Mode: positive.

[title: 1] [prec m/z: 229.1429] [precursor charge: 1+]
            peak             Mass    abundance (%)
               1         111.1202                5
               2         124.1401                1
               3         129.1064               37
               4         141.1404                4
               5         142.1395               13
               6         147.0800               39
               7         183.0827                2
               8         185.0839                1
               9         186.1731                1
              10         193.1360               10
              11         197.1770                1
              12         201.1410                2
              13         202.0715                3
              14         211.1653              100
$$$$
Tentative composition C12H21O4+. A better scan would help confirm this. Much of the strong signal is not assigned to this ion. Observed at 3.3 min.

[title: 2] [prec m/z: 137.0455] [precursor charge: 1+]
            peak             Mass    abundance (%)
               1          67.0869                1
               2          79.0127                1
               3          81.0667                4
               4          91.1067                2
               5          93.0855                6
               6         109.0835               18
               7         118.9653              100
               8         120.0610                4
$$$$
Tentative composition C4H9O5+. A better scan would help confirm this. Much of the strong signal is not assigned to this ion. Observed at 3.7 min.

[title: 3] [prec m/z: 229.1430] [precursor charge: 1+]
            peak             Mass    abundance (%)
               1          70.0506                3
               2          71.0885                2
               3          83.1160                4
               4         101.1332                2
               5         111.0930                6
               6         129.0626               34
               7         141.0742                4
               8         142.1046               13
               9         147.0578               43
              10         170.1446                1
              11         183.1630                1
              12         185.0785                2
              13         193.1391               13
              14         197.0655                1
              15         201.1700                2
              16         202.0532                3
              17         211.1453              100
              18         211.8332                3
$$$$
Tentative composition C12H21O4+. A better scan would help confirm this. Much of the strong signal is not assigned to this ion. Observed at 3.7 min.

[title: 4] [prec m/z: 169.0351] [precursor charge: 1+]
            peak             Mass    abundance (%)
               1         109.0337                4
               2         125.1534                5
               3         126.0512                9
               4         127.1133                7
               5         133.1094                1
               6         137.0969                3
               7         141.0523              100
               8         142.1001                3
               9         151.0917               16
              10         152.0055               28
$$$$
Tentative composition C5H5N4O3+. A better scan would help confirm this. Much of the strong signal is not assigned to this ion. Observed at 3.8 min.

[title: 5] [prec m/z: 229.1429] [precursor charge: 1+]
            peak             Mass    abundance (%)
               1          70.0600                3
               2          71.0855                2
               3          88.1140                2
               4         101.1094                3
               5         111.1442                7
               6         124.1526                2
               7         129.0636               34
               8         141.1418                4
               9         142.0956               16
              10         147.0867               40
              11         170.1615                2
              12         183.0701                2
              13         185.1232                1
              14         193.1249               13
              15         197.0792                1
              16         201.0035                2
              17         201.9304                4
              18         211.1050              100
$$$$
Tentative composition C12H21O4+. A better scan would help confirm this. Much of the strong signal is not assigned to this ion. Observed at 4.1 min.

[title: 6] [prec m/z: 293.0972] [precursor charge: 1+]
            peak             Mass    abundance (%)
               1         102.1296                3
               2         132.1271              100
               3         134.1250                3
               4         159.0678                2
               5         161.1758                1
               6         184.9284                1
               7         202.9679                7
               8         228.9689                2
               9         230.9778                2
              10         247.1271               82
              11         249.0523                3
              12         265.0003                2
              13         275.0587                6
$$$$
Tentative composition C10H17N2O8+. Another ion of the same compound would help confirm this. Observed at 3.7 min.

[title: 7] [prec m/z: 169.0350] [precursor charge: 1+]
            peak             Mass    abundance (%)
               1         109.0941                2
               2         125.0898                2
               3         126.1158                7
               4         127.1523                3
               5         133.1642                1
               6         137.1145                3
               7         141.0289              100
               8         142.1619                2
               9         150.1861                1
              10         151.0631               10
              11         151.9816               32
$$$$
The ion is C5H5N4O3+. A better scan would help confirm this. Observed at 3.2 min.

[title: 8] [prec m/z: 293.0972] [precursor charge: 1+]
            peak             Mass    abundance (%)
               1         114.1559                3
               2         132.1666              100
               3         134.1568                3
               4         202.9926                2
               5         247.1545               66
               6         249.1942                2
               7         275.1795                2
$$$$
Likely metal adduct ion. A better scan would help confirm this. Estimated probability 0.79. Observed at 3.3 min.

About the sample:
Mass spectrometer: LTQ Orbitrap Velos (Thermo Scientific)
Run type: pooled QC
Dataset: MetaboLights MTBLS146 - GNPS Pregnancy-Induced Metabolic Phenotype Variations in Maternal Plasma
